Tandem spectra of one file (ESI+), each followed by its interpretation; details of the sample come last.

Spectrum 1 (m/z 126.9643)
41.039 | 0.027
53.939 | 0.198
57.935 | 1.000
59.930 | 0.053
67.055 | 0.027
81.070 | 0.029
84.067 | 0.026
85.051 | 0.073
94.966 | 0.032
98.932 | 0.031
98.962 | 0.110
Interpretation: Reads as inorganic or metal-containing ion. Confidence 0.80.

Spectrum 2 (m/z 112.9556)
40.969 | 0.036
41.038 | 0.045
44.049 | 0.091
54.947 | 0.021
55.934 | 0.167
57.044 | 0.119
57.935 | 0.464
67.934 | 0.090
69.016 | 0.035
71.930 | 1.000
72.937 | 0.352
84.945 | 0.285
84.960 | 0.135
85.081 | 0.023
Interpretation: Reads as inorganic or metal-containing ion. Confidence 0.80.

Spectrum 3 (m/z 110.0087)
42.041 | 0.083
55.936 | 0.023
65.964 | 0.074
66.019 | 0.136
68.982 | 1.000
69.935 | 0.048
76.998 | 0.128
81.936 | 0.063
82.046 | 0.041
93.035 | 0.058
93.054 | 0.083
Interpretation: Reads as inorganic or metal-containing ion. Confidence 0.80.

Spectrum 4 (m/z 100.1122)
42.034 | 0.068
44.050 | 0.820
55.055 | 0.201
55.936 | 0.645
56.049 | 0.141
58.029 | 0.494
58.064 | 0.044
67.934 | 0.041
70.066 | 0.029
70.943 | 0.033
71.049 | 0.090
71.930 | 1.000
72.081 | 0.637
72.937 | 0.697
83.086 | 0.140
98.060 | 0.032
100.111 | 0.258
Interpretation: C6H14N+; most likely C6H13N as [M+H]+. No structure assigned.

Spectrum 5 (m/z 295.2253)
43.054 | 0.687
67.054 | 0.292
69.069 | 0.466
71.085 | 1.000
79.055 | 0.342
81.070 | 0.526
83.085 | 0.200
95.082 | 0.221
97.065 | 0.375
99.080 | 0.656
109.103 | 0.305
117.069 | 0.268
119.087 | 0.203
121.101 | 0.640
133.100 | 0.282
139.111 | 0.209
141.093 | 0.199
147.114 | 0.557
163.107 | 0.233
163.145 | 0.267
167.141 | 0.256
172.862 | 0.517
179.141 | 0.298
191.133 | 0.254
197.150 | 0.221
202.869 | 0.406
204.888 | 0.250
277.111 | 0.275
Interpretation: C18H31O3+; most likely C18H30O3 as [M+H]+. No structure assigned. Confidence 0.71.
Annotated peaks: 43.054: C3H7+; 67.054: C5H7+; 69.069: C5H9+; 71.085: C5H11+; 79.055: C6H7+; 81.070: C6H9+; 83.085: C6H11+; 97.065: C6H9O+ loss of C12H22O2; 99.080: C6H11O+ loss of C12H20O2; 117.069: C9H9+ loss of C9H22O3; 121.101: C9H13+ loss of C9H18O3; 139.111: C9H15O+ loss of C9H16O2

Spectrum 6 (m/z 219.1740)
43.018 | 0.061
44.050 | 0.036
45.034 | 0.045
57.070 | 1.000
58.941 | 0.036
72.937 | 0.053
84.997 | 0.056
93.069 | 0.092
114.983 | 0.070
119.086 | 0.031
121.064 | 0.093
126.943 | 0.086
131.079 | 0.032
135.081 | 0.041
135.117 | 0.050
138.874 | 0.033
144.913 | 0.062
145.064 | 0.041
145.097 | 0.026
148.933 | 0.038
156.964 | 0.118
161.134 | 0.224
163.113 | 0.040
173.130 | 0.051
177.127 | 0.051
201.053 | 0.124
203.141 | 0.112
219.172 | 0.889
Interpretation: C15H23O+; most likely C15H22O as [M+H]+. No structure assigned. Confidence 0.79.
Annotated peaks: 43.018: C2H3O+ loss of C13H20; 45.034: C2H5O+ loss of C13H18; 57.070: C4H9+ loss of C11H14O; 93.069: C7H9+ loss of C8H14O; 121.064: C8H9O+ loss of C7H14; 135.081: C9H11O+ loss of C6H12; 135.117: C10H15+ loss of C5H8O; 177.127: C12H17O+ loss of C3H6; 219.172: C15H23O+ (precursor)

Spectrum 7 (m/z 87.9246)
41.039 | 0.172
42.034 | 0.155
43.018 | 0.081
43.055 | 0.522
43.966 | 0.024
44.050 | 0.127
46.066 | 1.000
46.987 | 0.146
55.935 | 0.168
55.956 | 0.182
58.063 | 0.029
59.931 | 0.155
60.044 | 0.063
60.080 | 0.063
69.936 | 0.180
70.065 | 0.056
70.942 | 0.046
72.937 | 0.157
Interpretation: Not annotated.

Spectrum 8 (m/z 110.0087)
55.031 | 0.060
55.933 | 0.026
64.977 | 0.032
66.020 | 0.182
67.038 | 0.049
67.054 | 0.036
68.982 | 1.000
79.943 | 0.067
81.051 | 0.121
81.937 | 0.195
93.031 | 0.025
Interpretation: Reads as inorganic or metal-containing ion. Confidence 0.80.

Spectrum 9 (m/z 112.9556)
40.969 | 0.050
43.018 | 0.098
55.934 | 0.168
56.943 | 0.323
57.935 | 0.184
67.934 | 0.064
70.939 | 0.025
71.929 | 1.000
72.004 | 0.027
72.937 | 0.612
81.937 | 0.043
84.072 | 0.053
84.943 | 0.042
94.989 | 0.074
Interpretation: Reads as inorganic or metal-containing ion. Confidence 0.80.

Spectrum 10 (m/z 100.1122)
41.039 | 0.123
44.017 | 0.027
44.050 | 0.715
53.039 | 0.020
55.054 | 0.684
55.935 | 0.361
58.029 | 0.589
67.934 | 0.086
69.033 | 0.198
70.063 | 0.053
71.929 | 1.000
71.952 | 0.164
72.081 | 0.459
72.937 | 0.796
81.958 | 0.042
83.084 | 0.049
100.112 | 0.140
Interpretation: C6H14N+; most likely C6H13N as [M+H]+. No structure assigned. Some main peaks are unassigned, so the spectrum may be mixed.

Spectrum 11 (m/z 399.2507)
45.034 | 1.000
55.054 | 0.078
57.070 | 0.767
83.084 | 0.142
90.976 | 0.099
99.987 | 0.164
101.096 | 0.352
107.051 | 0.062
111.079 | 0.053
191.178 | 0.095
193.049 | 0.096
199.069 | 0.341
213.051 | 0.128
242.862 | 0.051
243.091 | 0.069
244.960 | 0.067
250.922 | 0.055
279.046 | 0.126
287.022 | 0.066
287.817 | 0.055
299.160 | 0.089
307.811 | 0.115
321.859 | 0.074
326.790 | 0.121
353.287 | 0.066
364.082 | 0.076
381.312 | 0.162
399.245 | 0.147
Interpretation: Tentatively Tri(butoxyethyl)phosphate, CCCCOCCOP(=O)(OCCOCCCC)OCCOCCCC (C18H39O7P, [M+H]+). Confidence 0.58.
Chance of each structure for C18H39O7P [M+H]+: 0.58 Tri(butoxyethyl)phosphate, CCCCOCCOP(=O)(OCCOCCCC)OCCOCCCC; 0.05 tris[2-(2-methylpropoxy)ethyl] phosphate, CC(C)COCCOP(=O)(OCCOCC(C)C)OCCOCC(C)C; 0.37 something else
Annotated peaks: 45.034: C2H5O+; 55.054: C4H7+; 57.070: C4H9+; 83.084: C6H11+; 101.096: C6H13O+; 111.079: C7H11O+; 191.178: C14H23+; 213.051: C6H14O6P+ loss of C12H26O; 299.160: C12H28O6P+ loss of C6H12O; 399.245: C18H40O7P+ (precursor)

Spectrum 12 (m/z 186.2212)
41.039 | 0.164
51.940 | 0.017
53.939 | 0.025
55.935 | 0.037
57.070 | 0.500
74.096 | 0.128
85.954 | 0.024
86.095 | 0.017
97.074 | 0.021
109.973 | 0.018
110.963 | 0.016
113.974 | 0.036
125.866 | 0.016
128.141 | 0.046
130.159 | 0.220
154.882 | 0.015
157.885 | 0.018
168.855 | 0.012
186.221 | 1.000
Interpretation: Tentative composition C12H28N+. The call may need more than this one scan. Confidence 0.84.
Annotated peaks: 41.039: C3H5+ loss of C9H23N; 57.070: C4H9+ loss of C8H19N; 74.096: C4H12N+ loss of C8H16; 130.159: C8H20N+ loss of C4H8; 186.221: C12H28N+ (precursor)

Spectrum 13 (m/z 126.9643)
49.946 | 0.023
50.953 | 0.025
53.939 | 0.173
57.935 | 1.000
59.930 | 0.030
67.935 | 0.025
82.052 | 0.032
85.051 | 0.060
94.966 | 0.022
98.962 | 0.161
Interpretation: Reads as inorganic or metal-containing ion. Confidence 0.80.

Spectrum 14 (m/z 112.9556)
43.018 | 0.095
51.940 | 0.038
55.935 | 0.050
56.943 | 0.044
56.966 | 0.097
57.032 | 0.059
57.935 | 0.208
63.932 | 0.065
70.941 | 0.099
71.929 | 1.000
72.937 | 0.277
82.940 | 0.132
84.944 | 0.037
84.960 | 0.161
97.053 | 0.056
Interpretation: Reads as inorganic or metal-containing ion. Confidence 0.80.

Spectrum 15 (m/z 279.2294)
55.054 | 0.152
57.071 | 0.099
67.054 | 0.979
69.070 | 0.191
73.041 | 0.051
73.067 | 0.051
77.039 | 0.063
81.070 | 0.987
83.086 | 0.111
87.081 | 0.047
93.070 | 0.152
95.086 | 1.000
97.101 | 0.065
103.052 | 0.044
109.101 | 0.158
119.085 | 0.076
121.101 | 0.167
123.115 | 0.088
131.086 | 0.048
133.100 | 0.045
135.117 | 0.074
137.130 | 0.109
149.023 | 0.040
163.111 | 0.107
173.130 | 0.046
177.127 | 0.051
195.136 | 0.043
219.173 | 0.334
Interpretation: Tentatively the lipid FA 18:3 (C18H30O2, [M+H]+). Confidence 0.51.
Annotated peaks: 55.054: C4H7+; 57.071: C4H9+; 67.054: C5H7+; 69.070: C5H9+; 77.039: C6H5+; 81.070: C6H9+ loss of C12H22O2; 83.086: C6H11+ loss of C12H20O2; 87.081: C5H11O+ loss of C13H20O; 93.070: C7H9+ loss of C11H22O2; 95.086: C7H11+ loss of C11H20O2; 97.101: C7H13+ loss of C11H18O2; 109.101: C8H13+ loss of C10H18O2; 119.085: C9H11+ loss of C9H20O2; 121.101: C9H13+ loss of C9H18O2; 133.100: C10H13+ loss of C8H18O2; 135.117: C10H15+ loss of C8H16O2; 163.111: C11H15O+ loss of C7H16O; 177.127: C12H17O+ loss of C6H14O; 219.173: C15H23O+ loss of C3H8O

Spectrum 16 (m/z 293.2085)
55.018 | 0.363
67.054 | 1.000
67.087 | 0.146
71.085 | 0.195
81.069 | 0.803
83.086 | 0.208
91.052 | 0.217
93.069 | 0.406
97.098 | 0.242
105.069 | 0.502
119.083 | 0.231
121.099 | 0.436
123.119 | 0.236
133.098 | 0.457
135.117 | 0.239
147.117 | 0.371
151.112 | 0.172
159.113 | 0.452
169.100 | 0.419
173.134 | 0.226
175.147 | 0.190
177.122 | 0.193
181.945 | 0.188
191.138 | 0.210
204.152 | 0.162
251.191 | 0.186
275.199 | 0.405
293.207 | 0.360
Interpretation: Neutral losses: H2O to 275.199. Fragments with one fitting formula: 93.069 C7H9+, 83.086 C6H11+, 81.069 C6H9+, 71.085 C5H11+, 67.054 C5H7+, 55.018 C3H3O+. Ranked ion formulas (unconfirmed): C16H30NaO3+ 0.11.

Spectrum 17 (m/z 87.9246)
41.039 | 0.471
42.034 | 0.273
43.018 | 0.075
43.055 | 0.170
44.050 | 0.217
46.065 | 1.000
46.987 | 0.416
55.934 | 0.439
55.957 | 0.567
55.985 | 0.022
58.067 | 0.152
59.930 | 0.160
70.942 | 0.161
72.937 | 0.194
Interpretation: Neutral losses: CO to 59.930.

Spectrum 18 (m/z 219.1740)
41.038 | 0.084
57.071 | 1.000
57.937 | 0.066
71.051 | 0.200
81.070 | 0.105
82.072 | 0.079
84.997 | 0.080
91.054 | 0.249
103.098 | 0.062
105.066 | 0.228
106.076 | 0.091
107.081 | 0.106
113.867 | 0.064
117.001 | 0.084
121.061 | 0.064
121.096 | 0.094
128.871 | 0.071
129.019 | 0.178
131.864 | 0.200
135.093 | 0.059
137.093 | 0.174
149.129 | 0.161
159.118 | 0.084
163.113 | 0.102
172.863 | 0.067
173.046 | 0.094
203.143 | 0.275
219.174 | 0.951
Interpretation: C15H23O+; most likely C15H22O as [M+H]+. No structure assigned.

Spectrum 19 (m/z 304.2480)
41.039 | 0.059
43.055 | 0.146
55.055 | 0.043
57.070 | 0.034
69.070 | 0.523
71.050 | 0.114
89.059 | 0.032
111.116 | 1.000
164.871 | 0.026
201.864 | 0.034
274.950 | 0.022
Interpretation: Tentative composition C16H34NO4+. Confidence 0.69.
Chance of each structure for C16H30O4 [M+NH4]+: 0.40 2,2,4-Trimethyl-1,3-pentadienol diisobutyrate, CC(C)C(=O)OCC(C)(C)C(OC(=O)C(C)C)C(C)C; 0.03 [2,2,4-trimethyl-3-(2-methylpropanoyloxy)pentyl] butanoate, CCCC(=O)OCC(C)(C)C(OC(=O)C(C)C)C(C)C; 0.57 something else
Annotated peaks: 41.039: C3H5+; 43.055: C3H7+; 69.070: C5H9+; 71.050: C4H7O+; 111.116: C8H15+ loss of C8H19NO4

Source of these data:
Source: Homo sapiens
MS platform: 6545 Q-TOF LC/MS
Title: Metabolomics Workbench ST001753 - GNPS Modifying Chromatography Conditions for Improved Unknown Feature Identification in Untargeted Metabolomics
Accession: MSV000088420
